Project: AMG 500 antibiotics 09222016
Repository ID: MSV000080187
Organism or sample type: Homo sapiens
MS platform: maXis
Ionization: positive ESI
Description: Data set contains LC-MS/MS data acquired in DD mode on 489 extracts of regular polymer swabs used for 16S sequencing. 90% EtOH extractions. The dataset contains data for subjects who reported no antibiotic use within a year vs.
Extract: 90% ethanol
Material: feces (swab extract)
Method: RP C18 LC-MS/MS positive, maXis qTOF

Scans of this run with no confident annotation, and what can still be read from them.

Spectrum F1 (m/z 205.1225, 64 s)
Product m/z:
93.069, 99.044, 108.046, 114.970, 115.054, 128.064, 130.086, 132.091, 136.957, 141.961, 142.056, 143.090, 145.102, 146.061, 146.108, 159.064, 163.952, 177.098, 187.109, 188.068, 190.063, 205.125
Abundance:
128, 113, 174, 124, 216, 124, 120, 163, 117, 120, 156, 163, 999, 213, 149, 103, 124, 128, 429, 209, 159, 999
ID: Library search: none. Formula: undetermined. Precursor loses C2H4O2 to 145.102. By mass alone: 145.102 C11H13+, 115.054 C9H7+.

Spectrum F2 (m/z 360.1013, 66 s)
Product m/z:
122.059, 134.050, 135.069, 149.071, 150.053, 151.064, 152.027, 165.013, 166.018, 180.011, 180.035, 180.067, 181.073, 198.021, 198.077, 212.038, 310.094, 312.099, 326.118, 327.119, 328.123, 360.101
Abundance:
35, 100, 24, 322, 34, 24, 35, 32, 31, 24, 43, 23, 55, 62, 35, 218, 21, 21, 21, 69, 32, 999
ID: [M+H]+ of C17H17N3O4S, probably Omeprazole sulfide 5-carboxylic acid, COc1ccc2nc(SCc3ncc(C(=O)O)c(OC)c3C)[nH]c2c1.
Possible structures for C17H17N3O4S [M+H]+ (probability): 79% Omeprazole sulfide 5-carboxylic acid, COc1ccc2nc(SCc3ncc(C(=O)O)c(OC)c3C)[nH]c2c1; 4% COC(=O)c1c[nH]c(CSc2nc3ccc(OC)cc3[nH]2)c(C)c1=O (in silico); 17% something else

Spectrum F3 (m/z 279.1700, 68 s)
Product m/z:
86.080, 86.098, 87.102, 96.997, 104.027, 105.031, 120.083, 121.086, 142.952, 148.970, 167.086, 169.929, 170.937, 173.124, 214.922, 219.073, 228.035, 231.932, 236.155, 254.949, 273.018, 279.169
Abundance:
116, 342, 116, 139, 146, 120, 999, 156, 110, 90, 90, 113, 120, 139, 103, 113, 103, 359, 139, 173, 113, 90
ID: Peaks explained: 167.086 C13H11+, 86.098 C5H12N+. C15H23N2O3+; most likely C15H22N2O3 as [M+H]+. No structure assigned. Some main peaks are unassigned, so the spectrum may be mixed.

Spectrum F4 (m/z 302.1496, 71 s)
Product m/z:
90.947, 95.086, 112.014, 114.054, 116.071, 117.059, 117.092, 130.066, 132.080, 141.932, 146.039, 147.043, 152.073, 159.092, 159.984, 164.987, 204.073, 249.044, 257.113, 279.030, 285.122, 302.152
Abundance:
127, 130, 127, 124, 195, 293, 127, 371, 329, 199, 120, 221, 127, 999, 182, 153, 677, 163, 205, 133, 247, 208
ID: Assigned ions: 159.092 C10H11N2+, 132.080 C9H10N+, 130.066 C9H8N+. [M+H]+ of C16H19N3O3; probably trp-pro, NC(Cc1c[nH]c2ccccc12)C(=O)N1CCCC1C(=O)O or a near isomer.

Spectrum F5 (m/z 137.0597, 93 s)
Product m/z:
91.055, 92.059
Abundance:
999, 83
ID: [M+H]+ of C8H8O2, probably Phenylacetic acid, O=C(O)Cc1ccccc1.
Possible structures for C8H8O2 [M+H]+ (probability): 84% Phenylacetic acid, O=C(O)Cc1ccccc1; 3% oxido(2-phenylethylidene)oxidanium, [O-][O+]=CCc1ccccc1; 13% something else

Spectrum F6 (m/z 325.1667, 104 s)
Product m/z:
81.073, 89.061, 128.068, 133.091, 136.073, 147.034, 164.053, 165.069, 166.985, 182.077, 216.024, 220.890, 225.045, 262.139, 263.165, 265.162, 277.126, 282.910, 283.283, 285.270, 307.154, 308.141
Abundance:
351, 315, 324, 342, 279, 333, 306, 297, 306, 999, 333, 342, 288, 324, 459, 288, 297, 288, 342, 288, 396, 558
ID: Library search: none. Formula: undetermined. Precursor loses NH3 to 308.141. By mass alone: 89.061 C4H9O2+. Possible markers: 89.061 (polyethylene glycol unit).

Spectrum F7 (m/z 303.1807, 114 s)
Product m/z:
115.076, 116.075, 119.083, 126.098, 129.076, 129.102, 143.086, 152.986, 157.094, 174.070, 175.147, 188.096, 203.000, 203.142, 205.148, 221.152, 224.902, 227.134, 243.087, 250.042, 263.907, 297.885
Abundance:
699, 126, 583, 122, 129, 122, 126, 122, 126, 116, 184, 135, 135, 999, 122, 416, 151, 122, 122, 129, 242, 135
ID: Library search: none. Formula: undetermined. By mass alone: 115.076 C6H11O2+.

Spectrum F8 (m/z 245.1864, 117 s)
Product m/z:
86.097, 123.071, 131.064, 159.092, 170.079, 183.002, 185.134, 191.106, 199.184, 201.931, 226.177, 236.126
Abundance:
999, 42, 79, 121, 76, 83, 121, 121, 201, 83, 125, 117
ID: C12H25N2O3+; most likely C12H24N2O3 as [M+H]+. No structure assigned. Class: Carboxylic acids and derivatives.
Possible structures for C12H24N2O3 [M+H]+ (probability): 22% Leucylleucine, CC(C)CC(N)C(=O)NC(CC(C)C)C(=O)O; 11% H-Leu-Ile-OH, CCC(C)C(NC(=O)C(N)CC(C)C)C(=O)O; 5% H-Ile-Leu-OH, CCC(C)C(N)C(=O)NC(CC(C)C)C(=O)O; 4% Isoleucylisoleucine, CCC(C)C(N)C(=O)NC(C(=O)O)C(C)CC; 58% something else

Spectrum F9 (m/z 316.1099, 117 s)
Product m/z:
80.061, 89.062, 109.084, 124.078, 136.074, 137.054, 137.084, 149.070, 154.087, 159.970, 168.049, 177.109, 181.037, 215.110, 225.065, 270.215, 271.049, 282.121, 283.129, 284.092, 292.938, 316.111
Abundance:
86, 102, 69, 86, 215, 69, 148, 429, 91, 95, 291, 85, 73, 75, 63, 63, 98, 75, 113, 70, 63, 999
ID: Ion formula probably C16H18N3O2S+. This scan alone may not settle the call.

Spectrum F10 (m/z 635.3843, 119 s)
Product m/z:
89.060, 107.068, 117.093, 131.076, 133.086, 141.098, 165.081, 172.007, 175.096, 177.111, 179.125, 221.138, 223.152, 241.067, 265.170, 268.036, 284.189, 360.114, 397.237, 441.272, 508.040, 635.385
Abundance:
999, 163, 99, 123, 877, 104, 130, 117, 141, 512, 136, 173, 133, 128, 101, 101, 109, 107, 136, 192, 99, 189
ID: [M+H]+ of C28H58O15; best candidate, uncertain: HO-PEG14-OH, OCCOCCOCCOCCOCCOCCOCCOCCOCCOCCOCCOCCOCCOCCO. This scan alone may not settle the call.
Possible structures for C28H58O15 [M+H]+ (probability): 63% HO-PEG14-OH, OCCOCCOCCOCCOCCOCCOCCOCCOCCOCCOCCOCCOCCOCCO; 37% something else

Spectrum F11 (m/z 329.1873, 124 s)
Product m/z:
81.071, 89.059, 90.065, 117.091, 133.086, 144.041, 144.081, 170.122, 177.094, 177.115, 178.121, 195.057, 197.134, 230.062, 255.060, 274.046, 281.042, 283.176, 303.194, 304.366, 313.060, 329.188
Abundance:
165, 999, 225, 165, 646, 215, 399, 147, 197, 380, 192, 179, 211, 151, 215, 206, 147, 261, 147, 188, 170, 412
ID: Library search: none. Formula: undetermined. By mass alone: 144.081 C10H10N+, 89.059 C4H9O2+, 81.071 C6H9+. Possible markers: 89.059 (polyethylene glycol unit).

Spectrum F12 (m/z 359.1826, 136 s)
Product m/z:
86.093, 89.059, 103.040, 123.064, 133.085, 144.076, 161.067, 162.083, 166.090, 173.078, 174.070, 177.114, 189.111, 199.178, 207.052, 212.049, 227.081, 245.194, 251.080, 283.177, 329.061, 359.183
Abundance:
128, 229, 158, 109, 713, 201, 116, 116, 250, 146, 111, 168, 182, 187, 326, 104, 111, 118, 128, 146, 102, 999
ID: Ion formula probably C16H27N2O7+. This spectrum alone may not be enough to confirm it.

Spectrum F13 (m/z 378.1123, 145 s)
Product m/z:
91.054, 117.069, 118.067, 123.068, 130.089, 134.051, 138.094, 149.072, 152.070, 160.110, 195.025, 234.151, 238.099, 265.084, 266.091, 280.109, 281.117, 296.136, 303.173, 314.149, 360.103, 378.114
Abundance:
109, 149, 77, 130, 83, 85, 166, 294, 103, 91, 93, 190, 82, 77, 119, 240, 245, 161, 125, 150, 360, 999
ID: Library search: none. Tentative formulas, best first: C17H20N3O5S+, score 0.70. If right, neutral C17H19N3O5S, [M+H]+. Under C17H20N3O5S+: fragment formulas: 360.103 C17H18N3O4S+, 314.149 C17H20N3O3+, 280.109 C16H14N3O2+, 152.070 C8H10NO2+, 149.072 C8H9N2O+, 91.054 C7H7+. Precursor loses H2O to 360.103.

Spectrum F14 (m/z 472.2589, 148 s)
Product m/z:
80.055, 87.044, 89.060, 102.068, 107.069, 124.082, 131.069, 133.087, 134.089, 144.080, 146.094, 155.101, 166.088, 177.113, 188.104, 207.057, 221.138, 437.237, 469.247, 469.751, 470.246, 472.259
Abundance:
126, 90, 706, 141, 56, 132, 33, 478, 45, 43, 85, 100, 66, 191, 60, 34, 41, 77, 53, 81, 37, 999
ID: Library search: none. Formula: undetermined. By mass alone: 89.060 C4H9O2+, 87.044 C4H7O2+. Possible markers: 89.060 (polyethylene glycol unit).

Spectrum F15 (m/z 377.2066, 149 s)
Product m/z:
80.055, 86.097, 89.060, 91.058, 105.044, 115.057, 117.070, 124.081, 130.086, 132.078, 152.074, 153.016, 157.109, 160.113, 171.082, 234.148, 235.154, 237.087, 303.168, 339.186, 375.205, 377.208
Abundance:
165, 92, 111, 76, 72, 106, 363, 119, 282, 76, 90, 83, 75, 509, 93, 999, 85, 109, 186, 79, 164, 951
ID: Fragments: 234.148 C14H20NO2+, 160.113 C11H14N+, 130.086 C6H12NO2+, 117.070 C9H9+. Tentatively Enalapril, CCOC(=O)C(CCc1ccccc1)NC(C)C(=O)N1CCCC1C(=O)O or a related isomer (C20H28N2O5, [M+H]+). Class: Carboxylic acids and derivatives.
Possible structures for C20H28N2O5 [M+H]+ (probability): 58% Enalapril, CCOC(=O)C(CCc1ccccc1)NC(C)C(=O)N1CCCC1C(=O)O; 13% CCOC(=O)C(CCc1ccccc1)NC(C)C(=O)N1CCCC1OC=O; 29% something else

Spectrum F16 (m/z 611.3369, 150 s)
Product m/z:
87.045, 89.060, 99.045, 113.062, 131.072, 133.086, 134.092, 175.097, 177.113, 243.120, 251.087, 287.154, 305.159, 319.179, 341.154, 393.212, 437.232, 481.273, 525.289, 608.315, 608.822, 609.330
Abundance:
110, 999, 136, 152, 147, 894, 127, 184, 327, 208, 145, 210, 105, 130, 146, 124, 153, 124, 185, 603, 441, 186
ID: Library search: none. Formula: undetermined. By mass alone: 99.045 C5H7O2+, 89.060 C4H9O2+, 87.045 C4H7O2+. Possible markers: 89.060 (polyethylene glycol unit).

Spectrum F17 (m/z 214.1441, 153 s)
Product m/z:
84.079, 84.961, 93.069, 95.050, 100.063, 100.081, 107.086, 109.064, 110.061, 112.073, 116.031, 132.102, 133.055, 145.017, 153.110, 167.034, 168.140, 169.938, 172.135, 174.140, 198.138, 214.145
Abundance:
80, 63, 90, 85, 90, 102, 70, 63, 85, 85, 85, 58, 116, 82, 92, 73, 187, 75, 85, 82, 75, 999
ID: Peaks explained: 95.050 C6H7O+, 93.069 C7H9+. Ion formula probably C11H20NO3+.

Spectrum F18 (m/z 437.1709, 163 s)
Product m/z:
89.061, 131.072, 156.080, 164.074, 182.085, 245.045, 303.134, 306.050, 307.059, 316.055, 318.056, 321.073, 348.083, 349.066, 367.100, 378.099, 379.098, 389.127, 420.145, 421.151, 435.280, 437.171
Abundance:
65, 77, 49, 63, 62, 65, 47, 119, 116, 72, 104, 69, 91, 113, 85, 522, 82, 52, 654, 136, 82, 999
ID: Fragment formulas: 420.145 C24H22NO6+, 378.099 C21H16NO6+, 307.059 C18H11O5+, 245.045 C13H9O5+. Ion formula probably C24H25N2O6+.

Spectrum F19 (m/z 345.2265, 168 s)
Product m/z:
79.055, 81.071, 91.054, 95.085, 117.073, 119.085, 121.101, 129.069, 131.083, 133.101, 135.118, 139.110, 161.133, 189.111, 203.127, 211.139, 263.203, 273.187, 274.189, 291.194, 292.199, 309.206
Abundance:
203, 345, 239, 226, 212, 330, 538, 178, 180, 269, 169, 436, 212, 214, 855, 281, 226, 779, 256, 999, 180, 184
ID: Composition C18H33O6+; not identified further. This scan alone may not settle the call.

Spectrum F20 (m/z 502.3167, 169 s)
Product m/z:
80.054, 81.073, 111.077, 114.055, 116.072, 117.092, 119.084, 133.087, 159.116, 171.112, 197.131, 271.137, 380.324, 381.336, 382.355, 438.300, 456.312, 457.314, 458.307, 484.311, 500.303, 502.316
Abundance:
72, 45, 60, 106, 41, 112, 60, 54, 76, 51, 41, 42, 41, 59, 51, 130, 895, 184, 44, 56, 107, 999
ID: Peaks explained: 456.312 C28H42NO4+, 438.300 C28H40NO3+. Ion formula probably C29H44NO6+.

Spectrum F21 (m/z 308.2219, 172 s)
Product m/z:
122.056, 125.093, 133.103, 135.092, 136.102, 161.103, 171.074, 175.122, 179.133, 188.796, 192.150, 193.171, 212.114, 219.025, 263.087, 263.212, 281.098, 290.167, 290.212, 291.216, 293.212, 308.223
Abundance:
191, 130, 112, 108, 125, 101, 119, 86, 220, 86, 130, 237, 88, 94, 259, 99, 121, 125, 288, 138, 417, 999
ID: Ion formula probably C18H30NO3+.

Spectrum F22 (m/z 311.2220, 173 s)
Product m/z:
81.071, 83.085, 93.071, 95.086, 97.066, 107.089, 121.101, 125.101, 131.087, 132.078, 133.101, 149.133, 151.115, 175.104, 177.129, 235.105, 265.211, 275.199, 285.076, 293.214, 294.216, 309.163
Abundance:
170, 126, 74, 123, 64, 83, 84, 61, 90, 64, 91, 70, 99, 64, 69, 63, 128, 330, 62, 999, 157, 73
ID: Peaks explained: 133.101 C10H13+, 121.101 C9H13+, 95.086 C7H11+, 83.085 C6H11+. C18H31O4+; most likely C18H30O4 as [M+H]+. No structure assigned.
